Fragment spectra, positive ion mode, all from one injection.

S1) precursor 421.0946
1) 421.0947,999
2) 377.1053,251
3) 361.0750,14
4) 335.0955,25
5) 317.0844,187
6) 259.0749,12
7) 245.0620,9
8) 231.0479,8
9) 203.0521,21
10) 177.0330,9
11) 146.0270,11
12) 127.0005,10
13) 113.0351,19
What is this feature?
C14H22NaO13+; most likely C14H22O13 as [M+Na]+. No structure assigned. tR 0.8 min.
Peak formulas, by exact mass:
421.0947 = C14H22NaO13+ precursor
377.1053 = C13H22NaO11+ loss of CO2
361.0750 = C12H18NaO11+ loss of C2H4O2
335.0955 = C11H20NaO10+ loss of C3H2O3
317.0844 = C11H18NaO9+
203.0521 = C6H12NaO6+

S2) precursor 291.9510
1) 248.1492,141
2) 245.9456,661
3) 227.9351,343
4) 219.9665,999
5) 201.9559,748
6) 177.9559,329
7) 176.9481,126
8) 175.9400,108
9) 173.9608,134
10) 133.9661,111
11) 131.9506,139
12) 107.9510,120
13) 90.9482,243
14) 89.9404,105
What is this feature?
Reads as inorganic or metal-containing ion. tR 0.8 min.

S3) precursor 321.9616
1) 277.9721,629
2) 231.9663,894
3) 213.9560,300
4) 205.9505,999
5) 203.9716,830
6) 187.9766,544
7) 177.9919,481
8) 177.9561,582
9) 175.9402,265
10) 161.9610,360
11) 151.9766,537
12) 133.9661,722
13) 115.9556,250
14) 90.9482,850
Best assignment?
Reads as inorganic or metal-containing ion. tR 0.8 min.

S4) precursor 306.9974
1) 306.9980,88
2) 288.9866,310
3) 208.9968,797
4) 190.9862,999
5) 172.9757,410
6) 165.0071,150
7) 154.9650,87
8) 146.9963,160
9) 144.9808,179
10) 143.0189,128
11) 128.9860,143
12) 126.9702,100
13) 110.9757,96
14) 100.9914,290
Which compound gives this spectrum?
Probably not a sample metabolite as such: calcium adduct ion, CaC8H11O10+. tR 0.8 min.

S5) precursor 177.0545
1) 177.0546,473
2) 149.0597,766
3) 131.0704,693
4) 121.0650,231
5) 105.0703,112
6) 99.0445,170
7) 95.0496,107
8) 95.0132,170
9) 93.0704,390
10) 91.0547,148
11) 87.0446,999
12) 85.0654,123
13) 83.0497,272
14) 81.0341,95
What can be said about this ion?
The ion is C10H9O3+. tR 0.8 min.

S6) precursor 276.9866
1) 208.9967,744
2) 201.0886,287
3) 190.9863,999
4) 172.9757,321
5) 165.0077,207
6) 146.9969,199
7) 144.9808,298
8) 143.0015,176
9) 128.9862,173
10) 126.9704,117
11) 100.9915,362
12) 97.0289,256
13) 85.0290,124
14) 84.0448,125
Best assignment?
Probably not a sample metabolite as such: calcium adduct ion, CaC7H9O9+. tR 0.8 min.

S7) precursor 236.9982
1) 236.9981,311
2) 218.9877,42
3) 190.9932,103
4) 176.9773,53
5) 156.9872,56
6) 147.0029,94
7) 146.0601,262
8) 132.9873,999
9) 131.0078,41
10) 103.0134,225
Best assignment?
Reads as inorganic or metal-containing ion. This scan alone may not settle the call. tR 0.8 min.

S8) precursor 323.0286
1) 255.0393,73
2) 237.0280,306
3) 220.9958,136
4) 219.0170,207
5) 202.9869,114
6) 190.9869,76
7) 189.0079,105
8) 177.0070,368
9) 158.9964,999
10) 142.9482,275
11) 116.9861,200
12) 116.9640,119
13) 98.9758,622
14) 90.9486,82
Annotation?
Probably not a sample metabolite as such: calcium adduct ion, CaC9H15O10+. tR 0.8 min.

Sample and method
Organism or sample type: Stachytarpheta cayennensis
MS platform: Q Exactive
Run details: material: plant; method: C18 reverse phase, positive mode, Q Exactive; extract: methanol-water (4:1); latitude and longitude as deposited: 21.62 N, 158.02 W
Data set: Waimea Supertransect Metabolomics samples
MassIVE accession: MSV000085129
